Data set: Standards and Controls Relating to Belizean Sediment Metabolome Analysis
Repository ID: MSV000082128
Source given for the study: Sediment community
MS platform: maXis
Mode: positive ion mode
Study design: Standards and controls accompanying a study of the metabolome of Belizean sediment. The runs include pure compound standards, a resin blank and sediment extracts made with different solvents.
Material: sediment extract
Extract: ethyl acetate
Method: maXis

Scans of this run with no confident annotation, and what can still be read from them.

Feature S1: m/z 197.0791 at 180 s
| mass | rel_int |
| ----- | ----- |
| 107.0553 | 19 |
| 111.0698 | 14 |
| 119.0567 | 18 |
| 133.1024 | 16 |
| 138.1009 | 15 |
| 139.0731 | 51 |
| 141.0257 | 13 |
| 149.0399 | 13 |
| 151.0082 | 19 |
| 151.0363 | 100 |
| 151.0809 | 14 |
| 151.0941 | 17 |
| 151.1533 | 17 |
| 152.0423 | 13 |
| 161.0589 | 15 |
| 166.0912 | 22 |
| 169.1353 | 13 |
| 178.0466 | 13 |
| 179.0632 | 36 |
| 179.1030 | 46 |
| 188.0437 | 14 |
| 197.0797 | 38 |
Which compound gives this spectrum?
Neutral losses: C2H6O to 151.0363.

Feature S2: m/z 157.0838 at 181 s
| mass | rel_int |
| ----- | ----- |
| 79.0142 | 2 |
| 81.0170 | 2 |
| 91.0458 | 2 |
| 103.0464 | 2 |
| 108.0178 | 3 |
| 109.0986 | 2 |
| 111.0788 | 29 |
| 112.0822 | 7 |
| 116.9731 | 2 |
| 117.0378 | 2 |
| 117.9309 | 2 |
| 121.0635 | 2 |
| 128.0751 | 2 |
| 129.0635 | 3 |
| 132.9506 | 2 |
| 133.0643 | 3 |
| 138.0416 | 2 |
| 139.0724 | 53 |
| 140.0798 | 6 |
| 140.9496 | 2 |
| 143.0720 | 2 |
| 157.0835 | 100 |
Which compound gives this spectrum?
Neutral losses: H2O to 139.0724, CH2O2 to 111.0788.

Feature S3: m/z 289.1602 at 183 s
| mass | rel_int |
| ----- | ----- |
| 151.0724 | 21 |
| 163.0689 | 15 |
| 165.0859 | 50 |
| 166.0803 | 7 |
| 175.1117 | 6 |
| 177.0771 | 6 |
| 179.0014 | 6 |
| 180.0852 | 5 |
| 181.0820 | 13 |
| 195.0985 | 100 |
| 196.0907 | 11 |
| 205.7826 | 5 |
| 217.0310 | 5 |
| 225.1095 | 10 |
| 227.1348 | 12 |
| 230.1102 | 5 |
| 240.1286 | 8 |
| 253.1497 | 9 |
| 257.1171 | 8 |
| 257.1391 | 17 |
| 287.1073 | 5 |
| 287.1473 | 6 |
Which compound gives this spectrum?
Tentatively COCN(CO)c1nc(N)nc(N(COC)COC)n1 (C10H20N6O4, [M+H]+). Confidence 0.50.
Candidates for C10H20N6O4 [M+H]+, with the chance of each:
COCN(CO)c1nc(N)nc(N(COC)COC)n1, p=0.50
not listed, p=0.50
Peak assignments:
165.0859 C5H13N2O4+ (C5H8N4 lost)
166.0803 C4H12N3O4+ (C6H9N3 lost)

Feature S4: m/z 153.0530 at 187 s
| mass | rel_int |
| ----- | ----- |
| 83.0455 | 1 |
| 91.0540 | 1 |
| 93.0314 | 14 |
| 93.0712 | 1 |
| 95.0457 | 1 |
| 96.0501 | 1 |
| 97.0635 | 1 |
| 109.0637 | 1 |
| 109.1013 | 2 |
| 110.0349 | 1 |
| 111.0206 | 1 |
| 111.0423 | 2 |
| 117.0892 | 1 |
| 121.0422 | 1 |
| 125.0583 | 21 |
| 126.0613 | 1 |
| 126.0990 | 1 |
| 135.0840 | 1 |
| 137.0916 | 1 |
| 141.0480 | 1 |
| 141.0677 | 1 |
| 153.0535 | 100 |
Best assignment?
Neutral losses: CO to 125.0583, C2H4O2 to 93.0314.

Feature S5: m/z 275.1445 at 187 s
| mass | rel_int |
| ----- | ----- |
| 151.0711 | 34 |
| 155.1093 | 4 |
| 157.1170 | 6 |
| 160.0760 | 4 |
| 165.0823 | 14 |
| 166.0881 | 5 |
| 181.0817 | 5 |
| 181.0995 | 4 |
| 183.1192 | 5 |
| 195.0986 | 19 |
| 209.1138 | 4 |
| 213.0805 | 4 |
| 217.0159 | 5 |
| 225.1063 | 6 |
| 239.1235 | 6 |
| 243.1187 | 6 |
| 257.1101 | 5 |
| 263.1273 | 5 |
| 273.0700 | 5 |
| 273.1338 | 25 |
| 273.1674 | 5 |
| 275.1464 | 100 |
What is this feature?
No annotation.

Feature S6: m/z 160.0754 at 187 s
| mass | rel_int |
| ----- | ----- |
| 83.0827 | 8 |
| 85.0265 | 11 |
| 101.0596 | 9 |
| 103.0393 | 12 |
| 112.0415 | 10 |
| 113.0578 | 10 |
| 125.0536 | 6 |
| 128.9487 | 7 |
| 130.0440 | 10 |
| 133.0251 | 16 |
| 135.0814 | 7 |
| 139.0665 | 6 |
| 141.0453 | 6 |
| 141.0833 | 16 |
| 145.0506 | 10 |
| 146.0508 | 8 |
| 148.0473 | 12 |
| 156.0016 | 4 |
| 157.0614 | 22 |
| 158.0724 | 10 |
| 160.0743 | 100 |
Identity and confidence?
Ion formula probably C10H10NO+. This scan alone may not settle the call.

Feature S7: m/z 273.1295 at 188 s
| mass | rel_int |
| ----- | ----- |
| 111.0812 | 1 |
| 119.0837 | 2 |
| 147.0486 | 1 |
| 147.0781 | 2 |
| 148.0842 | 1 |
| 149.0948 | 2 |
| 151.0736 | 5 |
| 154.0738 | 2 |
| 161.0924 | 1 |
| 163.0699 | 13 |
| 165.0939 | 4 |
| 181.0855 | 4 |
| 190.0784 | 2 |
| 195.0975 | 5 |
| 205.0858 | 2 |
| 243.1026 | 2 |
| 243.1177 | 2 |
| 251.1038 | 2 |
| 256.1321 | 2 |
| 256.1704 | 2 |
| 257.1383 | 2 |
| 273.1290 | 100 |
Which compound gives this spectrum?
Neutral losses: CH2O to 243.1177.

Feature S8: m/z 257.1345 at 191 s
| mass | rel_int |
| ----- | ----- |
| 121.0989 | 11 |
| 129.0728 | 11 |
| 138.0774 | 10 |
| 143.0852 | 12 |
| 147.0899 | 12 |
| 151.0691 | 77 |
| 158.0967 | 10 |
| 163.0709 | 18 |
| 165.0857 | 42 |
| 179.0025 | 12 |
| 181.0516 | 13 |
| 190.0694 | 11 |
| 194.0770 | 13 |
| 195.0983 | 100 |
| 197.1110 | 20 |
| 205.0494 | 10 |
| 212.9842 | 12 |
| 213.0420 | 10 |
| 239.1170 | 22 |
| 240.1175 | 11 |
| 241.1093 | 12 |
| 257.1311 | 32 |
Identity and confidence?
Low-mass fragments fit 143.0852 C11H11+.

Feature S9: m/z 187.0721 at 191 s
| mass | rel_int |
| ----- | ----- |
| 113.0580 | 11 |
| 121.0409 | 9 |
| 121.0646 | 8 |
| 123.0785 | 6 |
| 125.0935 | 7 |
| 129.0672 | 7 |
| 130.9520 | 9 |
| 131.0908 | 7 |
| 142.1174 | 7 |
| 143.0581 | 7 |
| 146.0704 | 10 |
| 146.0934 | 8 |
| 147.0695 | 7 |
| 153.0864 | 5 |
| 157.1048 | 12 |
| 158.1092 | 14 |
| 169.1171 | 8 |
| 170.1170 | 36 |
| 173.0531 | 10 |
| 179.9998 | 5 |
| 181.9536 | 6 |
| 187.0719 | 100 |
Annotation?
Low-mass fragments fit 146.0704 C8H8N3+, 121.0646 C8H9O+.

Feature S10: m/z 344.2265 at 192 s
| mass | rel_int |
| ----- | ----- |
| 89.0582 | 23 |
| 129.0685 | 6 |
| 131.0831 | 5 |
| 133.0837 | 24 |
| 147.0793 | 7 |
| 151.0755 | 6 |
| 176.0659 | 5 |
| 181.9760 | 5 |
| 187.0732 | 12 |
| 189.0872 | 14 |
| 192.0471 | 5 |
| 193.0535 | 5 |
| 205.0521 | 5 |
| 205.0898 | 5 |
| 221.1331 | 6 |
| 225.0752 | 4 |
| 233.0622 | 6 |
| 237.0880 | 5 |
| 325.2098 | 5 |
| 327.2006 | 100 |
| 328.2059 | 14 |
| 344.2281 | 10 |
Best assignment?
Ion formula probably C14H34NO8+.

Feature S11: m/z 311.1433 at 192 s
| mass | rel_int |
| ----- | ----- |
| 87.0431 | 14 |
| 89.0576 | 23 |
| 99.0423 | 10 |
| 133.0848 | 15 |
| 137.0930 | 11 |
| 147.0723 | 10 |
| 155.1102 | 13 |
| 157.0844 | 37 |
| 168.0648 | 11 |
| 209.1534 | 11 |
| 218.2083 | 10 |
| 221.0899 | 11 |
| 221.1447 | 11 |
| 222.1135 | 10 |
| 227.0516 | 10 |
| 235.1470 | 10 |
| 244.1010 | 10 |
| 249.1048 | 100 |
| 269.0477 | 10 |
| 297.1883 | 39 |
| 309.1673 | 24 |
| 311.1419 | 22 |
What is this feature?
Ion C10H20N6NaO4+, likely [M+Na]+ of C10H20N6O4; structure open. Likely class: Organooxygen compounds. This ion alone may not settle the call. Confidence 0.74.
Peak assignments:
87.0431 C4H7O2+
133.0848 C6H13O3+ (C4H7N6NaO lost)
221.0899 C9H11N5O2+•
244.1010 C6H15N5NaO4+ (C4H5N lost)
249.1048 C8H14N6NaO2+ (C2H6O2 lost)
311.1419 C10H20N6NaO4+ precursor

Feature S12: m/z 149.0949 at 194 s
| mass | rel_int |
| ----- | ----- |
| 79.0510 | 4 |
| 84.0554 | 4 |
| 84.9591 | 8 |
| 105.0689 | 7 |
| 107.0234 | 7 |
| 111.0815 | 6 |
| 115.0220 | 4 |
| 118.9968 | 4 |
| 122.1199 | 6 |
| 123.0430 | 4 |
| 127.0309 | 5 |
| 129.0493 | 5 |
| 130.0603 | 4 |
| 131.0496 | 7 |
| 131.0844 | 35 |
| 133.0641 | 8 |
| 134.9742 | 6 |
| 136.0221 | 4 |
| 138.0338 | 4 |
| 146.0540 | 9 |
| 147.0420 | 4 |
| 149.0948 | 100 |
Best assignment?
Neutral losses: H2O to 131.0844. Low-mass fragments fit 131.0844 C10H11+, 105.0689 C8H9+.

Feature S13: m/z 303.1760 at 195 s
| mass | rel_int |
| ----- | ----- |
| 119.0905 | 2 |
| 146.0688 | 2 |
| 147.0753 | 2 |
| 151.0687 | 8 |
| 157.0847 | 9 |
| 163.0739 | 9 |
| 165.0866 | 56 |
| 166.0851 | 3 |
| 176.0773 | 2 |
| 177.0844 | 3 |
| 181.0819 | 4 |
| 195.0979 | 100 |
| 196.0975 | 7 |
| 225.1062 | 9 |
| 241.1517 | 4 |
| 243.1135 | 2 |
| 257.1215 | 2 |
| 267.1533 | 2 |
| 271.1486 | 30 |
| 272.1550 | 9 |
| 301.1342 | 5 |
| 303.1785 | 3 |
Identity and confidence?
Ion formula probably C11H23N6O4+. This scan alone may not settle the call. Confidence 0.72.
Peak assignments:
195.0979 C9H13N3O2+•
271.1486 C10H19N6O3+ (CH4O lost)
303.1785 C11H23N6O4+ precursor

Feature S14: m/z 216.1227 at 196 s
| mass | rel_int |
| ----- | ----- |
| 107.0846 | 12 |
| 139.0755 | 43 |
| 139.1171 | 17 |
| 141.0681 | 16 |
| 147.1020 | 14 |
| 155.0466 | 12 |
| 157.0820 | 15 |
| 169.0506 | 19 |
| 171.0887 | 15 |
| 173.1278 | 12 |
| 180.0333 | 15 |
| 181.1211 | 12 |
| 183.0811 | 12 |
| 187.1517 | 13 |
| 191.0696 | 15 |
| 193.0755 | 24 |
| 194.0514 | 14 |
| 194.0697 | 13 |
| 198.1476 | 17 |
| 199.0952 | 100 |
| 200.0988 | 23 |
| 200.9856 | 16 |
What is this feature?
The ion is C10H18NO4+. Some main peaks are unassigned, so the spectrum may be mixed.

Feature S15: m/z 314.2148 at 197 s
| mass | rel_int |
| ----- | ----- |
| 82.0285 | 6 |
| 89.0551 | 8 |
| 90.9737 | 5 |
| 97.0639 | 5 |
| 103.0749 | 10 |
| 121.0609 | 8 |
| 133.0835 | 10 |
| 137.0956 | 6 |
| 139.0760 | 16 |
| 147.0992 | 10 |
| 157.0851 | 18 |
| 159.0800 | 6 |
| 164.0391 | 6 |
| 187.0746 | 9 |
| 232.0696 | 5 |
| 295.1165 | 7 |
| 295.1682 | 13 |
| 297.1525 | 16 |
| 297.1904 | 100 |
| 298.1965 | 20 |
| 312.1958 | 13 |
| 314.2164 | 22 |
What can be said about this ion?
Low-mass fragments fit 137.0956 C9H13O+, 103.0749 C5H11O2+, 97.0639 C6H9O+, 82.0285 C4H4NO+.

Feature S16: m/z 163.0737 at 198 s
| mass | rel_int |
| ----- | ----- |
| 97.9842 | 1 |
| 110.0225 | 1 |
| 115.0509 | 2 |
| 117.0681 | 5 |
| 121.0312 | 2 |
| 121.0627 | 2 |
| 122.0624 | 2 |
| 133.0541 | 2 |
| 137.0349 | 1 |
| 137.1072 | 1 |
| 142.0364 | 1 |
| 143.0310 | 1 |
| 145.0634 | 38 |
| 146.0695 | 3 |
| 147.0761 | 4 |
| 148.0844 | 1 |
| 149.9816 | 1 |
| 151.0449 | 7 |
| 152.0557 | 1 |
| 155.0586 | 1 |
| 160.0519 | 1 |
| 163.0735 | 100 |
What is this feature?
Neutral losses: H2O to 145.0634, CH2O2 to 117.0681.

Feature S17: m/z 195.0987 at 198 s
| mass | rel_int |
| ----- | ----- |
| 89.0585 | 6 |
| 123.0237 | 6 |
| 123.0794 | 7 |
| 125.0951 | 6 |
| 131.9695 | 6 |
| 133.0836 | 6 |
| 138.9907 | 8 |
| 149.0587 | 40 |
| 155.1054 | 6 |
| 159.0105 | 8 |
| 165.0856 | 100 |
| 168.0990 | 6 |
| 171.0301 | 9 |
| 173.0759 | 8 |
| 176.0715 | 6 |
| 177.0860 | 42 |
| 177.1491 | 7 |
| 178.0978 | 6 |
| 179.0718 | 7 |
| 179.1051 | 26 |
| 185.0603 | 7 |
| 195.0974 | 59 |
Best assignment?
Ion formula probably C7H11N6O+. Possibly formed in the source.

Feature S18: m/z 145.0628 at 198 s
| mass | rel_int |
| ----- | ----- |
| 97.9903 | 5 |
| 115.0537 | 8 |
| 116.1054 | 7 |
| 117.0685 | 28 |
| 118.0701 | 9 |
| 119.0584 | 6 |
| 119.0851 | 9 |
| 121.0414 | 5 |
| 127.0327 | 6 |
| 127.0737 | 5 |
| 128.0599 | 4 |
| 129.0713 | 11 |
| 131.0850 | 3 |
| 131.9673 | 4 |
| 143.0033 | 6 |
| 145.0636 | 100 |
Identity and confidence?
Neutral losses: CO to 117.0685. Low-mass fragments fit 117.0685 C9H9+, 115.0537 C9H7+.

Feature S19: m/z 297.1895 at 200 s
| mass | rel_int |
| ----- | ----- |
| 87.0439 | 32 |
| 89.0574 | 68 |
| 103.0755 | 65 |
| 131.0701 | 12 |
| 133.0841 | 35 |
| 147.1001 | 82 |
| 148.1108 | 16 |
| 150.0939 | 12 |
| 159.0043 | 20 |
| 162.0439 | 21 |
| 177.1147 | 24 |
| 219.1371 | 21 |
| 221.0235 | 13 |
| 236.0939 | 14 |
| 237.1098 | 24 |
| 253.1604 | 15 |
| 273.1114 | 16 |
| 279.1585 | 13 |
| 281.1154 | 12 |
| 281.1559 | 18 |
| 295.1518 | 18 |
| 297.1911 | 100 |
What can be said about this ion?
Low-mass fragments fit 148.1108 C10H14N+, 87.0439 C4H7O2+.

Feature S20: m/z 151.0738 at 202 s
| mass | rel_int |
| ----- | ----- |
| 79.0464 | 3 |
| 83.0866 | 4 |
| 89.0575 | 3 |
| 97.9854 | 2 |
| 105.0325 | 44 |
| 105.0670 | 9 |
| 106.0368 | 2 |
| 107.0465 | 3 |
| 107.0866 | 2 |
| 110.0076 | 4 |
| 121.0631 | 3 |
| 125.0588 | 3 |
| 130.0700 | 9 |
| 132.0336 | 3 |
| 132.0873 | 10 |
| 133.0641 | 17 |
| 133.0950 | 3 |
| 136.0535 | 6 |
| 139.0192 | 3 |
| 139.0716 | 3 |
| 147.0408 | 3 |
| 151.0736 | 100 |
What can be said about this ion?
Neutral losses: CH2O2 to 105.0670, C2H6O to 105.0325. Low-mass fragments fit 125.0588 C7H9O2+.

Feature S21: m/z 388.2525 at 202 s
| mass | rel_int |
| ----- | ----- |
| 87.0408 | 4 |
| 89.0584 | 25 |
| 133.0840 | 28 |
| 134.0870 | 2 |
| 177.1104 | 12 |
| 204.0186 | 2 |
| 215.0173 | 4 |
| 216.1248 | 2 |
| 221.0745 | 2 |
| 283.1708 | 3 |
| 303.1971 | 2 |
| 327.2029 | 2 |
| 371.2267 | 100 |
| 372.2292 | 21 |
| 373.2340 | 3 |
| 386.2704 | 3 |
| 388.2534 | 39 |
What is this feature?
Ion formula probably C16H38NO9+. This ion alone may not settle the call.

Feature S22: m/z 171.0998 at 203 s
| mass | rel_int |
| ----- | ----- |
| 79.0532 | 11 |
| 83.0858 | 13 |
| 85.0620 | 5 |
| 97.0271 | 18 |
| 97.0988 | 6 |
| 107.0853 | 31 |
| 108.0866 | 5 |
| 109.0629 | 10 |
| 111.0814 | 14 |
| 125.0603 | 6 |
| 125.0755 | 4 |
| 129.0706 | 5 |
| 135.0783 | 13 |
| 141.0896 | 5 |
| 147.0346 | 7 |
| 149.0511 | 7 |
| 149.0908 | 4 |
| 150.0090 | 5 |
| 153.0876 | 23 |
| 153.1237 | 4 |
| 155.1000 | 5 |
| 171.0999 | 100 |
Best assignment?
Neutral losses: H2O to 153.0876, CH2O to 141.0896, 2 H2O to 135.0783, C2H2O3 to 97.0988. Low-mass fragments fit 107.0853 C8H11+, 79.0532 C6H7+.
